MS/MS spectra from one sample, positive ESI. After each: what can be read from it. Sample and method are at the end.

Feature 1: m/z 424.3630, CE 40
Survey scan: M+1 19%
58.933/6, 69.997/9, 77.940/7, 88.113/100, 89.061/27, 133.086/18, 215.768/9, 239.150/27 C10H23O6+, 301.773/15, 352.401/8
What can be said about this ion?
Ion formula probably C22H50NO6+. Class: Organooxygen compounds. Elutes at 180 s.

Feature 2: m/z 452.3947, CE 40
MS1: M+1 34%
57.071/11 C4H9+, 89.060/100, 133.086/59, 239.149/78 C10H23O6+, 365.162/11
Which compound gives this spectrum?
[M+NH4]+ of C24H50O6; probably CCCCCCCCCCCCCCOCCOCCOCCOCCOCCO or a near isomer. Elutes at 180 s.
Structure candidates for C24H50O6 [M+NH4]+, most likely first: CCCCCCCCCCCCCCOCCOCCOCCOCCOCCO: 0.74 | none of these: 0.26

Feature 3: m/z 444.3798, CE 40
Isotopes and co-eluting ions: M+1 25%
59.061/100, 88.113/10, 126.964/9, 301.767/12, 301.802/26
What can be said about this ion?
Ranked ion formulas (unconfirmed): C24H50N3O4+ (53% of fragment height). Top candidate: [M+H]+ of C24H49N3O4. Under C24H50N3O4+: main product ions: 88.113 C5H14N+, 59.061 C2H7N2+. Elutes at 181 s.

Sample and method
Organism or sample type: Homo sapiens
MS platform: Thermo Q Exactive HF hybrid Orbitrap
Time: 4 days
Strain: A549
Material: A549 cells
Treatment: mock infection (DMEM only)
Title: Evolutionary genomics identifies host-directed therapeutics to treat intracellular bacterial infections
